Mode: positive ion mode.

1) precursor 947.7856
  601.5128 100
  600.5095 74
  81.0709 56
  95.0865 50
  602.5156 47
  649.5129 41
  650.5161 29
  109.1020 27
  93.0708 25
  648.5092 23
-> Best ion formula, uncertain: C60H103N2O6+. This ion alone may not settle the call. Estimated probability 0.90. Retention time: 953 s. Energy setting: 25.
Annotated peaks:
  649.5129 = C42H67NO4+•
  601.5128 = C41H65N2O+
  109.1020 = C8H13+
  95.0865 = C7H11+
  93.0708 = C7H9+
  81.0709 = C6H9+

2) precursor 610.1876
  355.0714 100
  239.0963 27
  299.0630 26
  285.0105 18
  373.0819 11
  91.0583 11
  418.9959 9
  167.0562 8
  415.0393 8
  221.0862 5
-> Reads as siloxane background ion. Estimated probability 0.95. Retention time: 954 s. Energy setting: 25.

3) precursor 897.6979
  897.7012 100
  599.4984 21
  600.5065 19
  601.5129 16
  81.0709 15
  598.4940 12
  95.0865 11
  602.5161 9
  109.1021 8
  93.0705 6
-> Composition C57H94NaO6+; not identified further. The spectrum may be mixed. Retention time: 952 s. Energy setting: 25.

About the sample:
Species: Mus musculus
Instrument: Thermo Q Exactive Plus Orbitrap
Study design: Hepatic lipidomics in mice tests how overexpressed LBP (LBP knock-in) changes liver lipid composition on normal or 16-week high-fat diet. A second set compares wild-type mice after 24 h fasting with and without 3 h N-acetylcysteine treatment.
Genotype: LBP overexpression knock-in (LBP KI/KI)
Method: positive mode, reversed phase C18
Material: liver
Treatment: normal diet
Time: 16 weeks
Dataset: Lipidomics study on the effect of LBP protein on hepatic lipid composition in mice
